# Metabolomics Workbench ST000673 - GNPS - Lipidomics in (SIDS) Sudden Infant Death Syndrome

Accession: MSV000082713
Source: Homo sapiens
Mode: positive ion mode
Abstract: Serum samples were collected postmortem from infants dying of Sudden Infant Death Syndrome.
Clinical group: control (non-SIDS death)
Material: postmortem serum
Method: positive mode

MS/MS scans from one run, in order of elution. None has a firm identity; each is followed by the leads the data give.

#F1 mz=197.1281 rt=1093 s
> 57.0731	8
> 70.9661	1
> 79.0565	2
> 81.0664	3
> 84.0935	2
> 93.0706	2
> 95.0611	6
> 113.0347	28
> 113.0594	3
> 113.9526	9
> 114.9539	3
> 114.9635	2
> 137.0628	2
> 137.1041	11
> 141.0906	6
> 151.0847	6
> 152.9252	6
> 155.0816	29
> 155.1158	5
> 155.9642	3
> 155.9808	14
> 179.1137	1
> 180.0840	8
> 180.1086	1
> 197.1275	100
C10H17N2O2+; most likely C10H16N2O2 as [M+H]+. No structure assigned. This scan alone may not settle the call. (p = 0.80).
Peaks: 93.0706 = C7H9+ (loss of C3H8N2O2); 95.0611 = C5H7N2+ (loss of C5H10O2); 113.0347 = C4H5N2O2+ (loss of C6H12); 113.0594 = C6H9O2+ (loss of C4H8N2); 141.0906 = C8H13O2+ (loss of C2H4N2); 155.0816 = C7H11N2O2+ (loss of C3H6); 197.1275 = C10H17N2O2+ (precursor)

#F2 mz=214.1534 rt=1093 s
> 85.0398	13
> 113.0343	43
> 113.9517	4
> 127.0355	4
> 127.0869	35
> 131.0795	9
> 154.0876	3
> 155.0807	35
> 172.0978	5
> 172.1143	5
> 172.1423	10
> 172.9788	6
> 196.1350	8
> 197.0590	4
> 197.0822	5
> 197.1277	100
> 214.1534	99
Best ion formula, uncertain: C10H20N3O2+. (p = 0.74).
Peaks: 85.0398 = C3H5N2O+ (loss of C7H15NO); 113.0343 = C4H5N2O2+ (loss of C6H15N); 127.0869 = C6H11N2O+ (loss of C4H9NO); 155.0807 = C7H11N2O2+ (loss of C3H9N); 197.1277 = C10H17N2O2+ (loss of NH3); 214.1534 = C10H20N3O2+ (precursor)

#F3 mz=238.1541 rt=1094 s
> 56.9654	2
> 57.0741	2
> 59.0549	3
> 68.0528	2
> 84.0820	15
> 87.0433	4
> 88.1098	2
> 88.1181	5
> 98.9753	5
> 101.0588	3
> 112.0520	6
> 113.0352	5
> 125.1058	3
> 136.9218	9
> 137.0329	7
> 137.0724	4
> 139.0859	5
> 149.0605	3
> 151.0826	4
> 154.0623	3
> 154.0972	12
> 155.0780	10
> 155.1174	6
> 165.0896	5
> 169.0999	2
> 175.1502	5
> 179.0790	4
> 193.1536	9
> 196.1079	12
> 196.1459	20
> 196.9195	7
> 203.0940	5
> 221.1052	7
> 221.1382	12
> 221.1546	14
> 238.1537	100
Best ion formula, uncertain: C12H20N3O2+. Another ion of the same compound would help confirm this.

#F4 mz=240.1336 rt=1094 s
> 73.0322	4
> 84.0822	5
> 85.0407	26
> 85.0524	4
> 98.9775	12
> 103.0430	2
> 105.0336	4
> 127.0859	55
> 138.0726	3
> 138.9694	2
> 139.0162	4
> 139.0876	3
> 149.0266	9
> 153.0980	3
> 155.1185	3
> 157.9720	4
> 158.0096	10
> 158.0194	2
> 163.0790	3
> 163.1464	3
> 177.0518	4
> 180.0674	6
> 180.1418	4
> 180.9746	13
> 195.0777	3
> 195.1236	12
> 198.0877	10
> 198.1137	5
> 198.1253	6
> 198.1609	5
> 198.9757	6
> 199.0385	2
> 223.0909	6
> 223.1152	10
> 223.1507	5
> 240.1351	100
Best ion formula, uncertain: C11H18N3O3+. This scan alone may not settle the call.

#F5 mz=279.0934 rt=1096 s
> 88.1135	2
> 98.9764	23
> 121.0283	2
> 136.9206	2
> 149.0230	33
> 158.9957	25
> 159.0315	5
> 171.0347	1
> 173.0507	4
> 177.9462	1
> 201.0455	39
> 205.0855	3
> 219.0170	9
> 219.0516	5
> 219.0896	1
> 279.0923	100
Triphenylphosphine oxide, O=P(c1ccccc1)(c1ccccc1)c1ccccc1 or a close isomer (C18H15OP, [M+H]+).

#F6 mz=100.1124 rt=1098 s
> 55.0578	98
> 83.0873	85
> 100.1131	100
Composition C6H14N+; not identified further.

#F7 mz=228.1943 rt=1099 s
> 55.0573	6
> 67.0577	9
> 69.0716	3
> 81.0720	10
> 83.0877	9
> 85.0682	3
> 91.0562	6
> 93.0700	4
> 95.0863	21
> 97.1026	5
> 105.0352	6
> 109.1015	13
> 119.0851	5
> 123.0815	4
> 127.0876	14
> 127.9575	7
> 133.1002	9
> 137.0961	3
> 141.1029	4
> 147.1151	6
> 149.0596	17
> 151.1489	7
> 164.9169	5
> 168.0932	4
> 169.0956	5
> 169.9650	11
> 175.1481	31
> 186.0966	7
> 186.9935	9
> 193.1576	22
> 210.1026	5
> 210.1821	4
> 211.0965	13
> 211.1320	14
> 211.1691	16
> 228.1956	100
Composition C13H26NO2+; not identified further.

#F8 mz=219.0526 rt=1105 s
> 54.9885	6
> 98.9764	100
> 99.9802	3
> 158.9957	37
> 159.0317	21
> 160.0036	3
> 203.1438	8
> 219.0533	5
Reads as metal adduct ion. (p = 0.60)

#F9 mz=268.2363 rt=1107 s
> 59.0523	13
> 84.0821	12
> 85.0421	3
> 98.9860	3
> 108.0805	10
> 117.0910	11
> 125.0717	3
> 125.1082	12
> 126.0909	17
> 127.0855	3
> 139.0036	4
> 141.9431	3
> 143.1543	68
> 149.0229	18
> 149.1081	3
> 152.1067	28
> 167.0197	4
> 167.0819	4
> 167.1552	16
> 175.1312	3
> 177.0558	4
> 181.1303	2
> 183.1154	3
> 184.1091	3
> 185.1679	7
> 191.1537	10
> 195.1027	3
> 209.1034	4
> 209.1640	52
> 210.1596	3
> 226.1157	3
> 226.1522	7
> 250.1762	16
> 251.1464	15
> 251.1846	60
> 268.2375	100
Precursor loses C3H9N to 209.1640. Fragments with one fitting formula: 143.1543 C8H19N2+, 108.0805 C7H10N+. Formula: undetermined. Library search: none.

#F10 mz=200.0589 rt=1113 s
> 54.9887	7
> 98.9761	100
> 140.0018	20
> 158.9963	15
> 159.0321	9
Likely calcium adduct ion: CaC7H14NO3+. (p = 0.58)

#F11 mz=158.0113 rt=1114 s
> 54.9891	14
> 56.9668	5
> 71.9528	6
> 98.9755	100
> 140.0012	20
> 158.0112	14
Reads as inorganic or metal-containing ion. (p = 0.80)

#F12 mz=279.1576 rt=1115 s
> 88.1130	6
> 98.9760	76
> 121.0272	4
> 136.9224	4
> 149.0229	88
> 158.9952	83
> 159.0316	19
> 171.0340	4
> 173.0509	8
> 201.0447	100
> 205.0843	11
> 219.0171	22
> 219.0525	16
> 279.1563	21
Likely calcium adduct ion: CaC10H27N2O4+. (p = 0.73)
